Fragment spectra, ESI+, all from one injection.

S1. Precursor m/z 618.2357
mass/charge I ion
148.004 100
395.255 27
520.270 21 C26H43NNaO6S+ (H2O4S lost)
502.259 17
484.248 14
396.259 8
521.273 7
485.252 5
503.262 5
538.279 5 C26H45NNaO7S+ (SO3 lost)
359.234 4
337.252 4
377.245 3
464.266 3
413.264 2
Identity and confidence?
[M+Na]+ of C26H45NO10S2; a weak lead is 3-Sulfocholyltaurine, CC(CCC(=O)NCCS(=O)(=O)O)C1CCC2C3C(O)CC4CC(OS(=O)(=O)O)CCC4(C)C3CC(O)C12C or something close to it. Likely class: Steroids and steroid derivatives. Retention time: 3.0 min.
Possible structures for C26H45NO10S2 [M+Na]+ (probability): 3-Sulfocholyltaurine, CC(CCC(=O)NCCS(=O)(=O)O)C1CCC2C3C(O)CC4CC(OS(=O)(=O)O)CCC4(C)C3CC(O)C12C: 14%; CC(CCC(=O)NCCS(=O)(=O)O)C1CCC2C3C(OS(=O)(=O)O)CC4CC(O)CCC4(C)C3CC(O)C12C: 9%; CC(CCC(=O)NCCS(=O)(=O)O)C1CCC2C3C(OS(=O)(=O)O)C(O)C4CC(O)CCC4(C)C3CCC12C: 7%; something else: 70%

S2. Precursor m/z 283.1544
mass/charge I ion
205.086 100 C12H13O3+ (C3H10O2 lost)
151.039 94 C8H7O3+
193.086 80 C11H13O3+ (C4H10O2 lost)
247.133 57 C15H19O3+ (2 H2O lost)
206.089 14
107.049 14 C7H7O+
248.136 12
194.089 10
161.096 9 C11H13O+
152.042 8
175.075 8
219.102 7 C13H15O3+ (C2H8O2 lost)
165.055 6 C9H9O3+
139.039 5 C7H7O3+
181.050 5 C9H9O4+
203.143 5 C14H19O+ (CH4O4 lost)
149.096 5 C10H13O+
211.097 5 C11H15O4+ (C4H8O lost)
163.039 4
55.055 3
73.065 3
187.075 3
177.055 3
107.085 2
Annotation?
Likely formula C15H22O5 ([M+H]+, ion C15H23O5+). Retention time: 3.3 min.

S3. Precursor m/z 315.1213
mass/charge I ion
149.060 100 C9H9O2+
133.065 88 C9H9O+
107.049 63 C7H7O+
123.044 30 C7H7O2+
279.101 22 C18H15O3+ (2 H2O lost)
297.112 18 C18H17O4+ (H2O lost)
150.063 11
145.065 10 C10H9O+
161.060 9 C10H9O2+
134.068 9
165.055 9 C9H9O3+
315.121 7 precursor
121.065 7 C8H9O+
105.070 7 C8H9+
261.090 6 C18H13O2+ (3 H2O lost)
81.070 5 C6H9+
108.052 5
133.101 5
280.103 5
159.117 5 C12H15+
95.086 4 C7H11+
298.114 4
107.086 4
175.075 4
131.086 4
93.070 4
121.101 4
296.100 4
What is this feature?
Likely formula C18H18O5 ([M+H]+, ion C18H19O5+). Retention time: 3.0 min.
Possible structures for C18H18O5 [M+H]+ (probability): 4-Hydroxyenterolactone, O=C1OCC(Cc2cccc(O)c2)C1Cc1ccc(O)c(O)c1: 23%; 4'-Hydroxyenterolactone, O=C1OCC(Cc2ccc(O)c(O)c2)C1Cc1cccc(O)c1: 20%; 5-Hydroxyenterolactone, O=C1OCC(Cc2cccc(O)c2)C1Cc1cc(O)cc(O)c1: 6%; 2'-Hydroxyenterolactone, O=C1OCC(Cc2cccc(O)c2O)C1Cc1cccc(O)c1: 5%; something else: 46%

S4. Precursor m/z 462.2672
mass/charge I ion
126.022 100 C2H8NO3S+
337.252 64 C24H33O+
462.267 62 precursor
319.242 34 C24H31+
209.132 31 C16H17+
227.143 28 C16H19O+
208.064 24 C7H14NO4S+
199.148 19 C15H19+
338.256 18
213.164 18 C16H21+
159.117 16 C12H15+
227.179 15 C17H23+
107.086 12 C8H11+
185.132 11 C14H17+
157.101 11 C12H13+
145.101 10 C11H13+
241.195 10 C18H25+
320.245 10
95.086 9 C7H11+
133.101 9
81.070 9 C6H9+
211.148 9 C16H19+
119.086 8 C9H11+
105.070 8 C8H9+
150.058 8 C5H12NO2S+
147.117 8 C11H15+
225.164 8 C17H21+
121.101 8
Best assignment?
Tentative composition C26H40NO4S+. Retention time: 3.0 min.

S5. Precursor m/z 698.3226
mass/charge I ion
450.169 100 C21H28N3O6S+
451.174 21
283.144 20
698.321 20 precursor
301.154 15
180.102 15 C10H14NO2+
325.154 12
573.240 11
408.157 10
284.149 9
86.096 9 C5H12N+
225.139 8
70.065 8 C4H8N+
574.243 7 C33H36NO8+
303.169 6
120.081 6 C8H10N+
84.081 6 C5H10N+
271.143 3
72.081 3
108.081 2
274.097 2
390.148 2
302.158 2
575.251 2
287.105 2
Which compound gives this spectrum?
Likely formula C35H47N5O8S ([M+H]+, ion C35H48N5O8S+). Retention time: 3.2 min.

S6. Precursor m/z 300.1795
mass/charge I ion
247.133 100 C15H19O3+ (2 H2O + NH3 lost)
193.086 96
205.086 67 C12H13O3+ (C3H13NO2 lost)
151.039 53 C8H7O3+
248.136 20
211.097 18 C11H15O4+ (C4H11NO lost)
194.089 12
107.049 9 C7H7O+
206.089 8
149.096 6 C10H13O+
283.152 6
95.086 6 C7H11+
81.070 6 C6H9+
161.096 5 C11H13O+
139.039 5 C7H7O3+
121.101 5
219.102 5 C13H15O3+ (C2H11NO2 lost)
145.101 5 C11H13+
203.143 5 C14H19O+ (CH7NO4 lost)
175.075 5
107.086 5 C8H11+
152.042 5
109.101 5 C8H13+
159.117 5 C12H15+
133.101 4
69.070 4 C5H9+
105.070 4
93.070 4
Which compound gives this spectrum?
Tentative composition C15H26NO5+. Retention time: 3.3 min.

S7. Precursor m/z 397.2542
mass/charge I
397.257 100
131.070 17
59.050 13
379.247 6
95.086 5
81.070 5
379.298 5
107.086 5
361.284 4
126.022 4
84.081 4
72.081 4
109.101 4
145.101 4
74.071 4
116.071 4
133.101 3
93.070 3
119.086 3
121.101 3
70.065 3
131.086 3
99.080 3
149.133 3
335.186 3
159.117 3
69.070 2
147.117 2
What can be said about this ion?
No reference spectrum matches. Ranked ion formulas (unconfirmed): C18H33N6O4+ 0.26. By mass alone: 159.117 C12H15+, 149.133 C11H17+, 147.117 C11H15+, 145.101 C11H13+, 131.086 C10H11+, 131.070 C6H11O3+, 119.086 C9H11+, 116.071 C5H10NO2+, 109.101 C8H13+, 107.086 C8H11+, 95.086 C7H11+, 93.070 C7H9+, 84.081 C5H10N+, 81.070 C6H9+, 74.071 C2H8N3+, 72.081 C4H10N+, 70.065 C4H8N+, 69.070 C5H9+, 59.050 C3H7O+. Retention time: 3.3 min.

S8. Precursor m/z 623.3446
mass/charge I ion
466.233 100 C26H32N3O5+
467.239 58 C26H33N3O5+•
591.317 33 C33H43N4O6+ (CH4O lost)
343.165 26 C19H23N2O4+
344.172 19 C16H26NO7+
468.248 17 C26H34N3O5+
166.086 14 C9H12NO2+
299.139 14 C17H19N2O3+
312.142 12 C13H20N4O5+•
592.320 12
311.138 11 C18H19N2O3+
164.071 11 C9H10NO2+
313.152 11
140.071 10 C7H10NO2+
314.157 10
148.075 9 C9H10NO+
301.154 9 C17H21N2O3+
453.222 9
394.212 7 C23H28N3O3+
463.202 7
339.132 7 C19H19N2O4+
180.102 7 C10H14NO2+
438.197 7
338.123 6 C16H20NO7+
340.138 6
437.226 6 C22H33N2O7+
288.141 6
287.139 6 C16H19N2O3+
Annotation?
Tentative composition C34H47N4O7+. Retention time: 3.2 min.

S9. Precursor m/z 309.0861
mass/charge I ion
263.081 100 C16H11N2O2+ (CH2O2 lost)
309.086 93 precursor
281.092 47 C16H13N2O3+ (CO lost)
264.084 20
282.095 10
206.084 5
235.086 2
Which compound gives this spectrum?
Likely Flazin, O=C(O)c1cc2c([nH]c3ccccc32)c(-c2ccc(CO)o2)n1 (C17H12N2O4, [M+H]+). Retention time: 3.2 min.
Possible structures for C17H12N2O4 [M+H]+ (probability): Flazin, O=C(O)c1cc2c([nH]c3ccccc32)c(-c2ccc(CO)o2)n1: 75%; something else: 25%

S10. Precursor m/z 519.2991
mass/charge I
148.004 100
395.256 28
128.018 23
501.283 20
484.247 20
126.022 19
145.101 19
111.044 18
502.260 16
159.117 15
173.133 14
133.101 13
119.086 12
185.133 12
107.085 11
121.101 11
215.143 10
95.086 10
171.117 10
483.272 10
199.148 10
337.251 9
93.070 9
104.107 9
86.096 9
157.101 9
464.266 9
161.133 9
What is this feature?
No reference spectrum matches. Formula: undetermined. By mass alone: 173.133 C13H17+, 171.117 C13H15+, 161.133 C12H17+, 159.117 C12H15+, 157.101 C12H13+, 145.101 C11H13+, 119.086 C9H11+, 107.085 C8H11+, 104.107 C5H14NO+, 95.086 C7H11+, 93.070 C7H9+, 86.096 C5H12N+. Retention time: 3.2 min.

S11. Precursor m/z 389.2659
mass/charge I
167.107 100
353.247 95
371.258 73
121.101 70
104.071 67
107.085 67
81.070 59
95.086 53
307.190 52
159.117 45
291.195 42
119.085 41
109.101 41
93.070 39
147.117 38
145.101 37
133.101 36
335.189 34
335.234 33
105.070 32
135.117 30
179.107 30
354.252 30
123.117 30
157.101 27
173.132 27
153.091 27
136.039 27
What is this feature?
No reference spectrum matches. Formula: undetermined. Mass differences fit 3 H2O to 335.234. By mass alone: 173.132 C13H17+, 159.117 C12H15+, 157.101 C12H13+, 147.117 C11H15+, 145.101 C11H13+, 135.117 C10H15+, 123.117 C9H15+, 119.085 C9H11+, 109.101 C8H13+, 107.085 C8H11+, 105.070 C8H9+, 104.071 C4H10NO2+, 95.086 C7H11+, 93.070 C7H9+, 81.070 C6H9+. Retention time: 3.2 min.

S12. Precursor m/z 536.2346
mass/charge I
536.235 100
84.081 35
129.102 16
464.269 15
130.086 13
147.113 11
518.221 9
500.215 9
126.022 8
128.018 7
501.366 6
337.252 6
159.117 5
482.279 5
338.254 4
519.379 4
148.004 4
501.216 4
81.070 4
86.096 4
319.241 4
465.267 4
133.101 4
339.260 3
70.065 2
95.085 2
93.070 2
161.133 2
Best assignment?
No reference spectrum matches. Formula: undetermined. Mass differences fit 2 H2O to 500.215. By mass alone: 161.133 C12H17+, 159.117 C12H15+, 95.085 C7H11+, 93.070 C7H9+, 86.096 C5H12N+, 84.081 C5H10N+, 81.070 C6H9+, 70.065 C4H8N+. Retention time: 3.1 min.

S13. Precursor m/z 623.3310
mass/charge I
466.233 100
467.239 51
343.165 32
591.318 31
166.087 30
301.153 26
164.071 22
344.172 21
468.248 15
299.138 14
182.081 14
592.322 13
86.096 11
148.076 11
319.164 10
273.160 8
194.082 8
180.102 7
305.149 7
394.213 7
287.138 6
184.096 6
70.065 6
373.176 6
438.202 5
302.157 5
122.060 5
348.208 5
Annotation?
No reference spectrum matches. Formula: undetermined. By mass alone: 86.096 C5H12N+, 70.065 C4H8N+. Retention time: 3.3 min.

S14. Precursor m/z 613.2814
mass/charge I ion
462.267 100 C22H40NO9+
337.252 46
126.022 39 C2H8NO3S+
463.270 32
480.277 28 C22H42NO10+
319.242 20
498.288 17
227.143 15 C16H19O+
209.132 14
208.064 13 C7H14NO4S+
338.256 13
481.280 9
199.148 7 C15H19+
213.164 7 C16H21+
159.117 6 C12H15+
320.245 6
227.178 6 C17H23+
516.298 6 C26H46NO7S+ (H3NO3S lost)
499.291 5
241.195 4 C18H25+
211.148 4 C16H19+
225.164 4
185.132 3
145.101 3
107.086 3
157.101 3
295.205 3
210.136 3
Best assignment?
[M+NH4]+ of C26H45NO10S2; a weak lead is 3-Sulfocholyltaurine, CC(CCC(=O)NCCS(=O)(=O)O)C1CCC2C3C(O)CC4CC(OS(=O)(=O)O)CCC4(C)C3CC(O)C12C or something close to it. Likely class: Steroids and steroid derivatives. Retention time: 3.1 min.
Possible structures for C26H45NO10S2 [M+NH4]+ (probability): 3-Sulfocholyltaurine, CC(CCC(=O)NCCS(=O)(=O)O)C1CCC2C3C(O)CC4CC(OS(=O)(=O)O)CCC4(C)C3CC(O)C12C: 28%; CC(CCC(=O)NCCS(=O)(=O)O)C1CCC2C3C(OS(=O)(=O)O)CC4CC(O)CCC4(C)C3CC(O)C12C: 14%; CC(CCC(=O)NCCS(=O)(=O)O)C1CCC2C3C(O)CC4CC(O)CCC4(C)C3CC(OS(=O)(=O)O)C12C (in silico): 3%; something else: 55%

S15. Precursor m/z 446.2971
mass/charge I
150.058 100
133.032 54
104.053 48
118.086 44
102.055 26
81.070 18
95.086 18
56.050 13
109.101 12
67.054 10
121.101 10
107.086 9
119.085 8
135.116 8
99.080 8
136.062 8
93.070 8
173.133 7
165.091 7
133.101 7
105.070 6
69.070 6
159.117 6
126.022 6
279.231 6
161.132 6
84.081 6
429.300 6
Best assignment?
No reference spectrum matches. Formula: undetermined. By mass alone: 173.133 C13H17+, 161.132 C12H17+, 159.117 C12H15+, 135.116 C10H15+, 119.085 C9H11+, 118.086 C5H12NO2+, 109.101 C8H13+, 107.086 C8H11+, 105.070 C8H9+, 102.055 C4H8NO2+, 95.086 C7H11+, 93.070 C7H9+, 84.081 C5H10N+, 81.070 C6H9+, 69.070 C5H9+, 67.054 C5H7+, 56.050 C3H6N+. Retention time: 3.3 min.

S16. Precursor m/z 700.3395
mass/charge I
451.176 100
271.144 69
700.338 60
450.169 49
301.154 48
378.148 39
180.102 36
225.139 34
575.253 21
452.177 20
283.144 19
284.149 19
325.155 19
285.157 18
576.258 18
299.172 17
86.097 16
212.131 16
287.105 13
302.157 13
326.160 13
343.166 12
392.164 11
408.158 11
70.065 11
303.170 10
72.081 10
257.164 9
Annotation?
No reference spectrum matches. Formula: undetermined. By mass alone: 86.097 C5H12N+, 72.081 C4H10N+, 70.065 C4H8N+. Retention time: 3.2 min.

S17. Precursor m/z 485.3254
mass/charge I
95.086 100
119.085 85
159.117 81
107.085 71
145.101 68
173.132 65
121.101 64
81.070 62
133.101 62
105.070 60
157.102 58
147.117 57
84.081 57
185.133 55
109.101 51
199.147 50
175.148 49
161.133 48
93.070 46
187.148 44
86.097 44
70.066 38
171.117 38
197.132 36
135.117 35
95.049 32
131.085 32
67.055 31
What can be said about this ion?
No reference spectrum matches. Formula: undetermined. By mass alone: 173.132 C13H17+, 171.117 C13H15+, 161.133 C12H17+, 159.117 C12H15+, 157.102 C12H13+, 147.117 C11H15+, 145.101 C11H13+, 135.117 C10H15+, 131.085 C10H11+, 119.085 C9H11+, 109.101 C8H13+, 107.085 C8H11+, 105.070 C8H9+, 95.086 C7H11+, 93.070 C7H9+, 86.097 C5H12N+, 84.081 C5H10N+, 81.070 C6H9+, 70.066 C4H8N+, 67.055 C5H7+. Retention time: 3.3 min.

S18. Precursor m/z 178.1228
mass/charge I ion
178.123 100 precursor
119.049 49 C8H7O+ (C3H9N lost)
147.044 27
58.066 18 C3H8N+
91.054 12 C7H7+ (C4H9NO lost)
120.052 4
59.073 2
133.101 1
145.028 1
107.086 1
What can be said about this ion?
Likely formula C11H16NO ([M]+, ion C11H16NO+). Retention time: 3.3 min.
Possible structures for C11H16NO [M]+ (probability): (2-formylphenyl)methyl-trimethylazanium, C[N+](C)(C)Cc1ccccc1C=O: 31%; trimethyl(phenacyl)azanium, C[N+](C)(C)CC(=O)c1ccccc1: 18%; (3-formylphenyl)methyl-trimethylazanium, C[N+](C)(C)Cc1cccc(C=O)c1: 11%; something else: 40%

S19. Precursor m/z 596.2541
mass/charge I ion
462.267 100 C22H40NO9+
126.022 83 C2H8NO3S+
337.252 69 C24H33O+
319.241 34 C24H31+
463.270 33
209.132 30 C16H17+
227.143 28 C16H19O+
208.064 27 C7H14NO4S+
338.255 20
199.148 17 C15H19+
213.164 15 C16H21+
159.117 14 C12H15+
227.178 12 C17H23+
320.245 11
480.276 9
185.132 8 C14H17+
211.148 8 C16H19+
107.085 8 C8H11+
241.195 8 C18H25+
157.101 8 C12H13+
145.101 7 C11H13+
133.101 6
225.164 6 C17H21+
147.117 6 C11H15+
81.070 6 C6H9+
336.239 6
171.117 6 C13H15+
119.085 6 C9H11+
What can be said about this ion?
[M+H]+ of C26H45NO10S2; a weak lead is 3-Sulfocholyltaurine, CC(CCC(=O)NCCS(=O)(=O)O)C1CCC2C3C(O)CC4CC(OS(=O)(=O)O)CCC4(C)C3CC(O)C12C or something close to it. Retention time: 3.0 min.
Possible structures for C26H45NO10S2 [M+H]+ (probability): 3-Sulfocholyltaurine, CC(CCC(=O)NCCS(=O)(=O)O)C1CCC2C3C(O)CC4CC(OS(=O)(=O)O)CCC4(C)C3CC(O)C12C: 40%; CC(CCC(=O)NCCS(=O)(=O)O)C1CCC2C3C(OS(=O)(=O)O)CC4CC(O)CCC4(C)C3CC(O)C12C: 13%; CC(CCC(=O)NCCS(=O)(=O)O)C1CCC2C3C(OS(=O)(=O)O)C(O)C4CC(O)CCC4(C)C3CCC12C: 6%; something else: 41%

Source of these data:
Organism: Mus musculus
Instrument: Q Exactive
Preparation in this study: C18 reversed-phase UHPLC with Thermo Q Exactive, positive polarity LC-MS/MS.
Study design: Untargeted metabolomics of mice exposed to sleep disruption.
Treatment: sleep disruption (group not specified)
Strain: C57BL/6N
Method: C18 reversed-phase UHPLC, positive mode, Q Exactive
Data set: ONR MouseStudy
